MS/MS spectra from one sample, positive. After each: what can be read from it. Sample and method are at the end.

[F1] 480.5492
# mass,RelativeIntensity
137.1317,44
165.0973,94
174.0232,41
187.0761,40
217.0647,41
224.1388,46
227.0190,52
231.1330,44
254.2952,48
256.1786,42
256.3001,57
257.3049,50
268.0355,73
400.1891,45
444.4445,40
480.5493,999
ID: Ion formula probably C33H70N+. A better scan would help confirm this. Retention time: 6.4 min.

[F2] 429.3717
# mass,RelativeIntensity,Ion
85.0343,53,
93.9612,44,
95.0839,64,
107.0856,45,C8H11+
109.0953,53,
137.0965,180,C9H13O+
147.0860,45,
163.0758,48,C10H11O2+
163.1140,83,
165.0091,50,
165.0910,999,C10H13O2+
166.0673,48,
166.0953,114,
205.1187,116,
233.1477,47,
241.1862,57,
311.3032,47,
323.2092,59,
ID: The ion is C29H49O2+. A better scan would help confirm this. Estimated probability 0.95. Retention time: 6.7 min.

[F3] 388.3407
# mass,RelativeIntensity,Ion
83.0427,72,
91.0558,72,
101.0602,707,C5H9O2+
102.0628,104,
111.0432,734,C6H7O2+
111.0725,65,
112.0460,135,
129.0540,999,C6H9O3+
130.0609,89,
147.0631,420,
148.0738,78,
148.9929,65,
149.0215,181,
149.1266,72,
150.0297,54,
167.0568,83,
173.1156,74,
187.1389,83,
ID: Ion formula probably C22H46NO4+. This ion alone may not settle the call. Estimated probability 0.88. Retention time: 6.9 min.

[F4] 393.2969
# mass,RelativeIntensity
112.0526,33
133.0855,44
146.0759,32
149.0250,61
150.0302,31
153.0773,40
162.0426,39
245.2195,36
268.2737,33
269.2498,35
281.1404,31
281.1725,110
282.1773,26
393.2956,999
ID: Ion C22H42NaO4+, likely [M+Na]+ of C22H42O4; structure open. Retention time: 6.9 min.

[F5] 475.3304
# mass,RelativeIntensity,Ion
113.1007,30,
155.0181,48,
171.0161,125,
172.9925,48,
176.1029,36,
202.1216,37,
215.1301,71,
216.1366,95,C14H18NO+
228.1344,65,
229.1410,71,
230.1509,73,
242.1561,182,
258.1840,999,C17H24NO+
259.1872,175,
275.1500,66,
276.1516,76,
413.2578,44,C28H33N2O+ (loss of C3H10O)
457.2894,32,
ID: Ion formula probably C31H43N2O2+. A better scan would help confirm this. Estimated probability 0.68. Retention time: 6.8 min.

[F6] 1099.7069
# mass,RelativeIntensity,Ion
126.0538,58,C6H8NO2+
127.0372,55,
138.0555,98,C7H8NO2+
144.0663,140,
186.0762,290,C8H12NO4+
187.0841,41,
204.0861,999,C8H14NO5+
205.0898,118,
206.0932,49,
282.2821,51,
300.2863,41,
366.1399,93,C14H24NO10+
528.1865,43,
554.5132,174,
555.5280,55,
572.4594,51,
572.5212,283,
573.5283,133,
ID: Ion formula probably C54H103N2O20+. Estimated probability 0.75. Retention time: 6.5 min.

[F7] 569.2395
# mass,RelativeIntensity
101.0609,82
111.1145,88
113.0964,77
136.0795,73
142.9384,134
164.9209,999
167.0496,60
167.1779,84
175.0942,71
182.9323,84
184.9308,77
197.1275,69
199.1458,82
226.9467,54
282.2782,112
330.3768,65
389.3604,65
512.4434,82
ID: Fragments with one fitting formula: 167.1779 C12H23+, 113.0964 C7H13O+. Retention time: 6.3 min.

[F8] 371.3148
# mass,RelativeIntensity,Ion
83.0488,75,C5H7O+
101.0208,67,
101.0591,999,C5H9O2+
101.1244,67,
111.0428,465,C6H7O2+
129.0142,59,
129.0541,415,C6H9O3+
131.0579,103,
142.9900,67,
147.0664,260,
147.9761,63,
148.0613,50,
274.9688,71,
324.2886,48,
327.2382,54,
357.7117,61,
368.4201,77,
369.4272,190,
ID: Likely Di(2-ethylhexyl) adipate, CCCCC(CC)COC(=O)CCCCC(=O)OCC(CC)CCCC (C22H42O4, [M+H]+). A better scan would help confirm this. Estimated probability 0.81. Retention time: 6.9 min.
Structure candidates for C22H42O4 [M+H]+, most likely first: Di(2-ethylhexyl) adipate, CCCCC(CC)COC(=O)CCCCC(=O)OCC(CC)CCCC, p=0.81 | something else, p=0.19

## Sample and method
Source: Mus musculus
Mass spectrometer: impact
Sample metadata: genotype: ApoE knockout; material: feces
Study: ApoE-Knockout Mice Hypoxia Antibiotics
Tags: Fecal, Mouse, Hypoxia
MassIVE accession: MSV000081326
